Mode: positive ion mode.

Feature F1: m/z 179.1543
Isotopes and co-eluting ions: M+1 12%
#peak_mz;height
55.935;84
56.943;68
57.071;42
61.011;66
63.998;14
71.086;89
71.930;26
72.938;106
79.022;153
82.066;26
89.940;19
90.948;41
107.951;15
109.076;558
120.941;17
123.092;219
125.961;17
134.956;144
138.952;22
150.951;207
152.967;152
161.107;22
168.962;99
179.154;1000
Best ion formula, uncertain: C11H19N2+. Elutes at 48 s. CE 57.

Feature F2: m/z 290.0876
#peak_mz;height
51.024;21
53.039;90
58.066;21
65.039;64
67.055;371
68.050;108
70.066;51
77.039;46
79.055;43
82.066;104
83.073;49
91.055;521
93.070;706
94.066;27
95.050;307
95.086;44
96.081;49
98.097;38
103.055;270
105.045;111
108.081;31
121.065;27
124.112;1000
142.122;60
Formula candidates: C11H16NO8+, score 0.51; C12H20NO3S2+, score 0.08. Under C11H16NO8+: main product ions: 124.112 C8H14N+, 103.055 C8H7+, 96.081 C6H10N+, 95.086 C7H11+, 95.050 C6H7O+, 93.070 C7H9+, 91.055 C7H7+, 82.066 C5H8N+, 79.055 C6H7+, 77.039 C6H5+, 70.066 C4H8N+, 68.050 C4H6N+, 67.055 C5H7+, 65.039 C5H5+, 53.039 C4H5+. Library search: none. The spectrum may be mixed. Elutes at 85 s. CE 57.

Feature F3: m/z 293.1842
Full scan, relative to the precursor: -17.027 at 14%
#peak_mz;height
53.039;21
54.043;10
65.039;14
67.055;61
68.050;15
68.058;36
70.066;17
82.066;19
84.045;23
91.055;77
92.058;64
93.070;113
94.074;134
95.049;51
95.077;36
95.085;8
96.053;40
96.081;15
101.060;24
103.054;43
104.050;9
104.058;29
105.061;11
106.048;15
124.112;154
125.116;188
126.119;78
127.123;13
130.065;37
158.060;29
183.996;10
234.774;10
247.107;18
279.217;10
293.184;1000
Small ions: 130.065 C9H8N+, 124.112 C8H14N+, 103.054 C8H7+, 101.060 C5H9O2+, 95.049 C6H7O+, 93.070 C7H9+, 91.055 C7H7+, 84.045 C4H6NO+, 82.066 C5H8N+, 70.066 C4H8N+, 68.050 C4H6N+, 67.055 C5H7+, 65.039 C5H5+, 53.039 C4H5+. Formula: undetermined. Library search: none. Elutes at 88 s. CE 57.

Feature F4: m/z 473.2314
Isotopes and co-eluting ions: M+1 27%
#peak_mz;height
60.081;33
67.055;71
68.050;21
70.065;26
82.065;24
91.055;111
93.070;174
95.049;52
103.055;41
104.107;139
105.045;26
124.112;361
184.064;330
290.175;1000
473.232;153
Formula candidates: C22H37N2O7S+, score 0.58. Under C22H37N2O7S+: main product ions: 290.175 C17H24NO3+, 184.064 C5H14NO4S+, 124.112 C8H14N+, 104.107 C5H14NO+, 103.055 C8H7+, 95.049 C6H7O+, 93.070 C7H9+, 91.055 C7H7+, 67.055 C5H7+. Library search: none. Elutes at 89 s. CE 57.

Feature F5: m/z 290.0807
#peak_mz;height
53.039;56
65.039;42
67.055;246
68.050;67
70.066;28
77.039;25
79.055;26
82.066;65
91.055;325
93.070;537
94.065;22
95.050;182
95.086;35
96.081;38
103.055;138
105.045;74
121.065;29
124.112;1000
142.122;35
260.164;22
Formula candidates: C10H16N3O5S+, score 0.69. The first would be C10H15N3O5S as [M+H]+. Under C10H16N3O5S+: peaks explained: 124.112 C8H14N+, 105.045 C6H5N2+, 103.055 C8H7+, 95.050 C6H7O+, 93.070 C7H9+, 91.055 C7H7+, 82.066 C5H8N+, 68.050 C4H6N+, 67.055 C5H7+, 65.039 C5H5+, 53.039 C4H5+. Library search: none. The spectrum may be mixed. Elutes at 89 s. CE 57.

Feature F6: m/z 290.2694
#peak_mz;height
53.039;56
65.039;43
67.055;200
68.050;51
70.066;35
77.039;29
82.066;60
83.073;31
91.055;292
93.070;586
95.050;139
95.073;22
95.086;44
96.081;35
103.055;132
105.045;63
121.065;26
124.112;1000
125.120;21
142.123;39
Formula candidates: C16H36NO3+, score 0.71. Under C16H36NO3+: peaks explained: 124.112 C8H14N+, 95.086 C7H11+, 95.050 C6H7O+, 93.070 C7H9+, 91.055 C7H7+, 82.066 C5H8N+, 68.050 C4H6N+, 67.055 C5H7+, 65.039 C5H5+, 53.039 C4H5+. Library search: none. The spectrum may be mixed. Elutes at 90 s. CE 57.

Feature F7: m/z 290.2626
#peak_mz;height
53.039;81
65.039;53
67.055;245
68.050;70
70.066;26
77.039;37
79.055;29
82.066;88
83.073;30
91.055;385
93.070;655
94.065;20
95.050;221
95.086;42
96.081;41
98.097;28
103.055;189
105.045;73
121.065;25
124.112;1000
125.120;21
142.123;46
Small ions: 82.066 C5H8N+, 68.050 C4H6N+, 67.055 C5H7+, 65.039 C5H5+, 53.039 C4H5+. Formula candidates: C15H36N3S+, score 0.12. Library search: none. The spectrum may be mixed. Elutes at 91 s. CE 57.

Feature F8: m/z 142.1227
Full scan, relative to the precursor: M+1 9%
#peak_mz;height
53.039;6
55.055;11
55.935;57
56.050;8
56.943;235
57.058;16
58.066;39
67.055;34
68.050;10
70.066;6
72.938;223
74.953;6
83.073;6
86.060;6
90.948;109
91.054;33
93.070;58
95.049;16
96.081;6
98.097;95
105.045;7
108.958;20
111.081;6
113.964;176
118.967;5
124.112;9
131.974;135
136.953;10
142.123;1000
Likely inorganic or metal-containing ion. Estimated probability 0.80. Elutes at 116 s. CE 57.

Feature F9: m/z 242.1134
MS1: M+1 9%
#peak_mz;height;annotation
57.070;25;C4H9+
61.044;8;
68.050;146;C4H6N+
70.066;156;C4H8N+
71.049;53;C4H7O+
74.060;307;C3H8NO+
84.081;13;
85.076;8;
95.061;235;C5H7N2+
96.045;20;C5H6NO+
96.064;34;
99.019;23;C3H3N2O2+
100.112;12;
102.055;9;
113.071;8;
136.087;11;
141.066;37;C6H9N2O2+
149.070;18;
150.074;23;
151.124;15;
152.126;28;
159.077;35;C6H11N2O3+
164.082;291;C8H10N3O+
168.113;20;C8H14N3O+
186.094;16;
196.109;30;C9H14N3O2+
210.064;17;
210.087;399;C9H12N3O3+
214.119;158;C9H16N3O3+
226.019;10;
242.114;1000;precursor
Likely formula C10H15N3O4 ([M+H]+, ion C10H16N3O4+). Likely class: Carboxylic acids and derivatives. Estimated probability 0.86. Elutes at 126 s. CE 57.
Ranked candidates for C10H15N3O4 [M+H]+: COCC(NC(=O)C1CCCN1C#N)C(=O)O (in silico) 0.08; 2-imino-3-methylene-5-(carboxy-threoninyl)pyrrolidine, C=C1CC(C(=O)NC(C(=O)O)C(C)O)NC1=N 0.04; other 0.88

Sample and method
Mass spectrometer: Thermo Q Exactive HF hybrid Orbitrap
Preparation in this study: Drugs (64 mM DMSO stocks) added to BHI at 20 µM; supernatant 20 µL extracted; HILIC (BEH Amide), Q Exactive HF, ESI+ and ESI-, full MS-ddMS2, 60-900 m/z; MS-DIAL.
Treatment: Atropine
Run type: medium control
Medium: Brain Heart Infusion
Dose: 20 µM
Material: bacterial growth medium
Study: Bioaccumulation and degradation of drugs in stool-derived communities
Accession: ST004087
